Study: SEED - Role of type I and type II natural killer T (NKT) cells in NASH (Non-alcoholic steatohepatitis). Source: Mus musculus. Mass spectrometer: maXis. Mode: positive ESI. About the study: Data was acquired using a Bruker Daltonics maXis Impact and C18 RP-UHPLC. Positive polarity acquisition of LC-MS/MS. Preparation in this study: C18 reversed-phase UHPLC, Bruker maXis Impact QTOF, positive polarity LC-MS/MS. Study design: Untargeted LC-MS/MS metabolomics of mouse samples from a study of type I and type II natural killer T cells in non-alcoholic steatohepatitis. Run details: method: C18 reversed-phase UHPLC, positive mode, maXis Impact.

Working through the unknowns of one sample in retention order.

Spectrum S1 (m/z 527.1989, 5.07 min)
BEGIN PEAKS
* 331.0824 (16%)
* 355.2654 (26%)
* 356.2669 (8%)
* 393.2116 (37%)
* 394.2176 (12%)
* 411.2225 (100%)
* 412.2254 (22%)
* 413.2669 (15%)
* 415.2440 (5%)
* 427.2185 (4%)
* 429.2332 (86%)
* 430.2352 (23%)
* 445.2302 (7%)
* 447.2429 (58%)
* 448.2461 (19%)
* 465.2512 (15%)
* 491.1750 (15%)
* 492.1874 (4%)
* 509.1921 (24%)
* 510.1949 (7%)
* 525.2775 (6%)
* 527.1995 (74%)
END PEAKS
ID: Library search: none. Formula: undetermined. Precursor loses H2O to 509.1921, SO3 to 447.2429.

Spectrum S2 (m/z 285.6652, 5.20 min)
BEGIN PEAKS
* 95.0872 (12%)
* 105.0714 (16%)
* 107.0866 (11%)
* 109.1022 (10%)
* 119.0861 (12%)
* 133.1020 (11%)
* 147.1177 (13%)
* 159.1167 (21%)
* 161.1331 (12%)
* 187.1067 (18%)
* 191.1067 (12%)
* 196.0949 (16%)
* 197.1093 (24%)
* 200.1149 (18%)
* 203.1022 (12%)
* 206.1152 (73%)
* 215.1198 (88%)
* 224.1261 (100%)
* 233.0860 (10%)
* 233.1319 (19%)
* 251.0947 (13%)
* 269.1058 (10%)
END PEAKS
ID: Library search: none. Formula: undetermined.

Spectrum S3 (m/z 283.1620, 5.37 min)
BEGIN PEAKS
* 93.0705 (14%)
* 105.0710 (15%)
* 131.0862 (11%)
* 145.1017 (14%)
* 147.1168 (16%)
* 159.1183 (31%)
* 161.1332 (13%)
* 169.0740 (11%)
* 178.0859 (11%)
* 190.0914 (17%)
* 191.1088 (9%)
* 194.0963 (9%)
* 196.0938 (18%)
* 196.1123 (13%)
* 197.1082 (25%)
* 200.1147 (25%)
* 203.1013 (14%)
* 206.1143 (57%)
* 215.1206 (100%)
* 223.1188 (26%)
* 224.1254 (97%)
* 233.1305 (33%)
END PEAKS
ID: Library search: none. Formula: undetermined.

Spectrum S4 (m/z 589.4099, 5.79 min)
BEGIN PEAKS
* 95.0862 (13%) <C7H11+>
* 133.1006 (10%)
* 135.1168 (10%) <C10H15+>
* 149.1336 (11%) <C11H17+>
* 161.1346 (12%)
* 163.1474 (9%)
* 175.1498 (12%) <C13H19+>
* 177.1642 (9%) <C13H21+>
* 189.1637 (14%) <C14H21+>
* 201.1637 (20%) <C15H21+>
* 203.1804 (16%) <C15H23+>
* 207.1739 (11%)
* 215.1790 (10%)
* 219.1751 (12%) <C15H23O+>
* 245.1908 (15%) <C17H25O+>
* 267.2107 (10%) <C20H27+>
* 273.2238 (12%) <C19H29O+>
* 421.3470 (100%) <C30H45O+ loss of C5H12O6>
* 422.3508 (35%)
* 423.3585 (10%)
* 439.3579 (52%) <C30H47O2+ loss of C5H10O5>
* 440.3619 (20%)
END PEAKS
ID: Likely formula C35H56O7 ([M+H]+, ion C35H57O7+).

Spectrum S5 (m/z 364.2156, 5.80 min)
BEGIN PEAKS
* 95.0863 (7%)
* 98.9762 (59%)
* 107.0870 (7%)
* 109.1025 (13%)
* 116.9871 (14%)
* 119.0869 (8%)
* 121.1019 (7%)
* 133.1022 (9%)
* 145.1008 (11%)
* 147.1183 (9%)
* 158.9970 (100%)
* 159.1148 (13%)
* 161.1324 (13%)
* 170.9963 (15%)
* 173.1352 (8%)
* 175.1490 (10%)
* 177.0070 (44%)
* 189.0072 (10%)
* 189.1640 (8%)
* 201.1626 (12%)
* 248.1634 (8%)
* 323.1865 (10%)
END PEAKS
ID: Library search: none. Formula: undetermined. Fragments with one fitting formula: 147.1183 C11H15+, 133.1022 C10H13+, 121.1019 C9H13+, 119.0869 C9H11+, 109.1025 C8H13+, 107.0870 C8H11+, 95.0863 C7H11+.

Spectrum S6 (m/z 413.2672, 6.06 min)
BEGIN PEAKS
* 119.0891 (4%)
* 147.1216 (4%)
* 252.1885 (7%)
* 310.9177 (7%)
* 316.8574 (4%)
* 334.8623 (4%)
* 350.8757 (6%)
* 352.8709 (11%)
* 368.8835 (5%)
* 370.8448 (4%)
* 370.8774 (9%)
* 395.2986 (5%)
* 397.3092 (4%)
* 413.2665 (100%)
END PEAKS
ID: The ion is C24H38NaO4+. A better scan would help confirm this.

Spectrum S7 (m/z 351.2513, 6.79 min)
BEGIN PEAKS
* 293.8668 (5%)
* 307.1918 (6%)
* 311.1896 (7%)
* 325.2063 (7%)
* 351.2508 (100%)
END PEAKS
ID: The ion is C19H36NaO4+. Another ion of the same compound would help confirm this.

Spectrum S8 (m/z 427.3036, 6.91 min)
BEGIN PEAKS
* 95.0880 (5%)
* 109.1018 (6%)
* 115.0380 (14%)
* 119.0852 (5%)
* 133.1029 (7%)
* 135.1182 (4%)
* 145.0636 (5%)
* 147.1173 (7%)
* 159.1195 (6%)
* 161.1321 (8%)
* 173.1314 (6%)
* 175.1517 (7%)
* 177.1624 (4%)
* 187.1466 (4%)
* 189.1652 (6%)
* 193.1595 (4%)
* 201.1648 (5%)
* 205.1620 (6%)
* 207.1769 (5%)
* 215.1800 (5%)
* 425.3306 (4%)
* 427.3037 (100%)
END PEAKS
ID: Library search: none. Formula candidates: C22H44NaO6+ (score 0.08, explains 75%). Fragments with one fitting formula: 147.1173 C11H15+, 135.1182 C10H15+, 133.1029 C10H13+, 109.1018 C8H13+.

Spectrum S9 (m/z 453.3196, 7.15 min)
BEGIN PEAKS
* 109.1024 (1%) <C8H13+>
* 112.9933 (1%)
* 115.0372 (14%) <C3H8NaO3+>
* 116.0429 (1%)
* 121.1050 (1%)
* 131.0030 (3%)
* 147.1168 (1%) <C11H15+>
* 149.0132 (2%)
* 161.1115 (1%)
* 167.0255 (1%)
* 170.1138 (1%)
* 171.1187 (1%) <C13H15+>
* 189.1249 (1%) <C11H18NaO+>
* 198.1283 (5%)
* 235.1445 (1%)
* 321.2126 (1%)
* 337.2075 (1%)
* 355.2119 (1%) <C17H32NaO6+ loss of C7H14>
* 361.2715 (5%) <C21H38NaO3+ loss of C3H8O3>
* 362.2717 (1%)
* 377.2353 (2%)
* 453.3195 (100%) <C24H46NaO6+ (precursor)>
END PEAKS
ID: Likely formula C24H46O6 ([M+Na]+, ion C24H46NaO6+). A better scan would help confirm this.

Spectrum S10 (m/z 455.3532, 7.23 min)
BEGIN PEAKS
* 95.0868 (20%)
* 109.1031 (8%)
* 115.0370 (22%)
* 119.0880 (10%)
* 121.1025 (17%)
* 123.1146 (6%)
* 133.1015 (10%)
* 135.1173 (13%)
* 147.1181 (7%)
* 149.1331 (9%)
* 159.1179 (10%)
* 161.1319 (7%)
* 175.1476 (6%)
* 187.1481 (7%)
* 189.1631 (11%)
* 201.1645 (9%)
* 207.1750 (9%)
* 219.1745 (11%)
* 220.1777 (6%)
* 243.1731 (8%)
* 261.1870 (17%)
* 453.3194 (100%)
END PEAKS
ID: The ion is C30H47O3+. Some main peaks are unassigned, so the spectrum may be mixed.

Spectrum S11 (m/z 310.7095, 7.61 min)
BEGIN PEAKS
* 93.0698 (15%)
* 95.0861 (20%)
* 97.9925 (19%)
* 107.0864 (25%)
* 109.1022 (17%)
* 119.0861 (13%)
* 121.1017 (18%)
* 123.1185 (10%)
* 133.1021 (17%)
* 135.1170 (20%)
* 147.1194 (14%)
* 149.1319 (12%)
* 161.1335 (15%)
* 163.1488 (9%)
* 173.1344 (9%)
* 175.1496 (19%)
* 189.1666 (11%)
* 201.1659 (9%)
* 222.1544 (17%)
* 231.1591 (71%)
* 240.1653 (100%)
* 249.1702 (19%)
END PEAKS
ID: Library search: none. Formula: undetermined. Fragments with one fitting formula: 109.1022 C8H13+, 107.0864 C8H11+, 95.0861 C7H11+, 93.0698 C7H9+.

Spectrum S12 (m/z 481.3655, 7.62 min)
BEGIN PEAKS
* 95.0871 (18%) <C7H11+>
* 107.0871 (9%) <C8H11+>
* 119.0861 (8%) <C9H11+>
* 135.1167 (13%) <C10H15+>
* 149.1336 (16%) <C11H17+>
* 161.1301 (11%)
* 163.1489 (14%) <C12H19+>
* 175.1492 (7%) <C13H19+>
* 177.1652 (12%) <C13H21+>
* 189.1660 (13%) <C14H21+>
* 201.1636 (13%)
* 203.1809 (11%) <C15H23+>
* 207.1774 (7%)
* 215.1797 (10%)
* 219.1799 (10%)
* 229.1924 (12%)
* 247.2085 (11%) <C17H27O+>
* 273.2181 (7%)
* 423.3606 (23%) <C28H48NaO+ loss of C2H2O2>
* 424.3673 (10%) <C28H49NaO+•>
* 441.3690 (10%)
* 481.3662 (100%) <C30H50NaO3+ (precursor)>
END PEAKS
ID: Likely formula C30H50O3 ([M+Na]+, ion C30H50NaO3+).

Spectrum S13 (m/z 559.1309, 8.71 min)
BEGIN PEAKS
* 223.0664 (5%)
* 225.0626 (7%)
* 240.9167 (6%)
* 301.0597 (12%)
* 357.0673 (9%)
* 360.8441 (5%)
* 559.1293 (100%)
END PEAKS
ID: Likely siloxane background ion. A better scan would help confirm this.

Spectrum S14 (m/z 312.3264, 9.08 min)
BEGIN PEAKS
* 88.0772 (17%) <C4H10NO+>
* 310.3165 (5%)
* 312.3265 (100%) <C20H42NO+ (precursor)>
END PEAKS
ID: Likely formula C20H41NO ([M+H]+, ion C20H42NO+).
Candidates for C20H41NO [M+H]+, with the chance of each: 4-hexadecylmorpholine, CCCCCCCCCCCCCCCCN1CCOCC1 0.20; other 0.80

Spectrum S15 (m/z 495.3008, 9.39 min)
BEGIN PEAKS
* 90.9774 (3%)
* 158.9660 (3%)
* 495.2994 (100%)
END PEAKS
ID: The ion is C29H45NaO3P+. Another ion of the same compound would help confirm this.

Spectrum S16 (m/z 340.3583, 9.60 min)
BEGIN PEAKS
* 88.0761 (15%) <C4H10NO+>
* 184.8892 (4%)
* 340.3577 (100%) <C22H46NO+ (precursor)>
END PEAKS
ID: Best ion formula, uncertain: C22H46NO+.

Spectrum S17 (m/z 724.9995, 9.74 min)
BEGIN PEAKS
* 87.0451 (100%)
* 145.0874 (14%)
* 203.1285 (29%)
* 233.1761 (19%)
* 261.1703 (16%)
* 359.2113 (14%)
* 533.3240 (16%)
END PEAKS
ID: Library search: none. Formula: undetermined. Fragments with one fitting formula: 145.0874 C7H13O3+, 87.0451 C4H7O2+.

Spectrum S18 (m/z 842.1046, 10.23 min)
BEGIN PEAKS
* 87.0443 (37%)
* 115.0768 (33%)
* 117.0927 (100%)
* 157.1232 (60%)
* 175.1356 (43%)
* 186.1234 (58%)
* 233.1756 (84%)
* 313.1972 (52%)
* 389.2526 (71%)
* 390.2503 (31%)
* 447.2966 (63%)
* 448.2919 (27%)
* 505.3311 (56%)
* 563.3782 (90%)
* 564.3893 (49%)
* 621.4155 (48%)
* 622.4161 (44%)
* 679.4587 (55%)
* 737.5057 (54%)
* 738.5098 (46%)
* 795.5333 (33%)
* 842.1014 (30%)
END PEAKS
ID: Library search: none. Formula: undetermined. Fragments with one fitting formula: 117.0927 C6H13O2+, 115.0768 C6H11O2+, 87.0443 C4H7O2+.

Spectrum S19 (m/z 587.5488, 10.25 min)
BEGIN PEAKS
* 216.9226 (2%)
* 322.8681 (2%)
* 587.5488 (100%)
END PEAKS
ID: The ion is C36H72N2NaO2+. Another ion of the same compound would help confirm this.

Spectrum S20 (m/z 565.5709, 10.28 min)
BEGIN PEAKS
* 90.9774 (5%)
* 158.9643 (12%)
* 184.8906 (4%)
* 226.9518 (8%)
* 244.8413 (3%)
* 281.2955 (13%) <C18H37N2+>
* 282.2797 (100%) <C18H36NO+>
* 283.2844 (26%)
* 299.3058 (28%) <C18H39N2O+>
* 300.3075 (5%)
* 300.8799 (4%)
* 309.3259 (16%)
* 310.3120 (78%) <C20H40NO+>
* 311.3119 (23%)
* 327.3365 (35%)
* 328.3399 (8%)
* 563.3777 (12%)
* 565.5730 (9%) <C36H73N2O2+ (precursor)>
END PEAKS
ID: Best ion formula, uncertain: C36H73N2O2+. This spectrum alone may not be enough to confirm it.
Candidates for C36H72N2O2 [M+H]+, with the chance of each: N-[2-(hexadecanoylamino)ethyl]octadecanamide, CCCCCCCCCCCCCCCCCC(=O)NCCNC(=O)CCCCCCCCCCCCCCC 0.07; CCCCCCCCCCCCCCCC(=O)NCCN(CC)C(=O)CCCCCCCCCCCCCCC (in silico) 0.03; other 0.90

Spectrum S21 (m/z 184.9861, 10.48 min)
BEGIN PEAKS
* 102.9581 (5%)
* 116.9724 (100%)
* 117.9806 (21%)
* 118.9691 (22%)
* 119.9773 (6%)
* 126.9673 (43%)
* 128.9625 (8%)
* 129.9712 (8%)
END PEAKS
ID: Likely inorganic or metal-containing ion.

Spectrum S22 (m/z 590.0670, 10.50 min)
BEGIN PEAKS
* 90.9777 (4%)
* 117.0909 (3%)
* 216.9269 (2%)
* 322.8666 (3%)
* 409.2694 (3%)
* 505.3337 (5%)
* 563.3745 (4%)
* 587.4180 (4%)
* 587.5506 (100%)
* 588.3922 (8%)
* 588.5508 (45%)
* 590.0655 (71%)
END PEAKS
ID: Likely inorganic or metal-containing ion. A better scan would help confirm this.
